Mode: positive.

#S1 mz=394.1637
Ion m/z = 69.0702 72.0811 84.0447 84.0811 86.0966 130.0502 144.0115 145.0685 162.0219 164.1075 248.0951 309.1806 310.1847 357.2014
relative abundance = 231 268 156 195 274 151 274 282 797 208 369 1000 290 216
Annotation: Small ions: 164.1075 C10H14NO+, 130.0502 C5H8NO3+, 86.0966 C5H12N+, 84.0811 C5H10N+, 84.0447 C4H6NO+, 72.0811 C4H10N+, 69.0702 C5H9+. Commonly read as 86.0966 (leucine or isoleucine immonium), 84.0811 (lysine or pipecolate immonium), 84.0447 (glutamate or glutamine fragment), though other structures fit. RT 1.0 min.

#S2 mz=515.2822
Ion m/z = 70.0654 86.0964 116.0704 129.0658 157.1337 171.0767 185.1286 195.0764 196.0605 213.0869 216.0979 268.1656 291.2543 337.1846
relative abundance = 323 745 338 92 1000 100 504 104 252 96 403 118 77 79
assignment = [C4H8N+] [C5H12N+] [C5H10NO2+] [C5H9N2O2+] [C8H17N2O+] [C7H11N2O3+] [C9H17N2O2+] [C9H11N2O3+] [C9H10NO4+] [C9H13N2O4+] [C8H14N3O4+] [C13H22N3O3+] [C17H31N4+] [C15H29O8+]
Annotation: C22H39N6O8+; most likely C22H38N6O8 as [M+H]+. No structure assigned. Estimated probability 0.89. RT 1.2 min.
Ranked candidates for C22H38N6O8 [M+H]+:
- 0.17 CC(C)CC(NC(=O)C(C)N)C(=O)NC(C(=O)NC(CC(N)=O)C(=O)N1CCCC1C(=O)O)C(C)O (in silico)
- 0.83 other

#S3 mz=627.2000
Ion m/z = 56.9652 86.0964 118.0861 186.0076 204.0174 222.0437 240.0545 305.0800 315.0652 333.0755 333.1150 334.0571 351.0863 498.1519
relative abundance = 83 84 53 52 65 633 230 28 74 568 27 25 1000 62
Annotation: Small ions: 118.0861 C5H12NO2+, 86.0964 C5H12N+. RT 1.4 min.

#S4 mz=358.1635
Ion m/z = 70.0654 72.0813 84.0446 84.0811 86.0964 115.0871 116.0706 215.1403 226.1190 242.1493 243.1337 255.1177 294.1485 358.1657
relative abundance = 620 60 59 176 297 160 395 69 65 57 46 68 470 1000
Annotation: Neutral losses: CH2O2 + H2O to 294.1485. Small ions: 116.0706 C5H10NO2+, 115.0871 C5H11N2O+, 86.0964 C5H12N+, 84.0811 C5H10N+, 84.0446 C4H6NO+, 72.0813 C4H10N+, 70.0654 C4H8N+. Commonly read as 86.0964 (leucine or isoleucine immonium), 84.0811 (lysine or pipecolate immonium), 70.0654 (proline immonium), though other structures fit. RT 1.5 min.

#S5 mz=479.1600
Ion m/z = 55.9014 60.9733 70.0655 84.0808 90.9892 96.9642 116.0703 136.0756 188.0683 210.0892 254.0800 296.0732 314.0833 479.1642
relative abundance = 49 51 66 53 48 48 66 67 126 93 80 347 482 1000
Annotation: Small ions: 136.0756 C8H10NO+, 116.0703 C5H10NO2+, 84.0808 C5H10N+, 70.0655 C4H8N+. Tentative formulas, best first: C24H26F3N2O3S+ 0.17. RT 1.5 min.

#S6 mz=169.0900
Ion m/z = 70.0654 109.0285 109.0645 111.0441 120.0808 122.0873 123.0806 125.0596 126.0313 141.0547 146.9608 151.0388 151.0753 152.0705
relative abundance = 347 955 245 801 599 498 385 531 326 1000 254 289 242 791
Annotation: No annotation. RT 1.6 min.

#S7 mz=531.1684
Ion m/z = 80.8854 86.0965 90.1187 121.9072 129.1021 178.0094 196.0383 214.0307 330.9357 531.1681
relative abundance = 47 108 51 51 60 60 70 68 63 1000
assignment = - [C5H12N+] - - [C6H13N2O+] [C3H4N3O6+] - [C3H8N3O8+] - [C22H28N4NaO10+ (precursor)]
Annotation: C22H28N4NaO10+; most likely C22H28N4O10 as [M+Na]+. No structure assigned. This ion alone may not settle the call. Estimated probability 0.88. RT 1.7 min.

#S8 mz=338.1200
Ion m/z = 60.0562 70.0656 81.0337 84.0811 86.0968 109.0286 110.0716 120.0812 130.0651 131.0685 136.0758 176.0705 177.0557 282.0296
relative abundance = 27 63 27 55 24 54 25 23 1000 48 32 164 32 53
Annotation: Small ions: 130.0651 C9H8N+, 109.0286 C6H5O2+, 84.0811 C5H10N+, 70.0656 C4H8N+. Commonly read as 130.0651 (indole methylene), though other structures fit. Tentative formulas, best first: C12H24N3O4S2+ 0.13. RT 1.8 min.

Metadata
Source given for the study: C57BL/6N
Acquired on: Q Exactive
Extract: methanol-water (1:1)
Latitude and longitude as deposited: 42.06 N, 87.67 W
Method: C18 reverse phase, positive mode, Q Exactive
Time: post stress
Material: control food
Title: ONR Primary - Stool
Tags: sleep, GNPS, ONR, Stool, Metabolomics
